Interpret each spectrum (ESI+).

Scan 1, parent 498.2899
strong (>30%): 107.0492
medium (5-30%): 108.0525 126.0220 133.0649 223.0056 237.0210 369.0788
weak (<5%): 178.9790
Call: Tentative composition C26H44NO6S+. Retention 160 s.
Peaks: 107.0492 = C7H7O+; 126.0220 = C2H8NO3S+; 133.0649 = C9H9O+; 223.0056 = C10H7O4S+; 237.0210 = C11H9O4S+

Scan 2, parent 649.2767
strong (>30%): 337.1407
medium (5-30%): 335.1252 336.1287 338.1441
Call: Ranked ion formulas (unconfirmed): C33H46O11P+ (100% of fragment height). Retention 163 s.

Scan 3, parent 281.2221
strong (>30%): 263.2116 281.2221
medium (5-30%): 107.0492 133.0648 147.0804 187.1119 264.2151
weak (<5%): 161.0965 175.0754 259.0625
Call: Ion C16H29N2O2+, likely [M+H]+ of C16H28N2O2; structure open. Retention 157 s.
Peaks: 107.0492 = C7H7O+; 133.0648 = C9H9O+; 147.0804 = C10H11O+; 263.2116 = C16H27N2O+; 281.2221 = C16H29N2O2+ (precursor)

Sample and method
Species: Homo sapiens
Acquired on: Q Exactive
Study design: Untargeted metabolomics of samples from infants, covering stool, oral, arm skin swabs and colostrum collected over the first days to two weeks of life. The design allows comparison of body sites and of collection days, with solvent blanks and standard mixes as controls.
This injection: method: C18 reverse phase, positive ESI, Q Exactive; time: day 5; material: feces; extract: ethanol-water (9:1)
Repository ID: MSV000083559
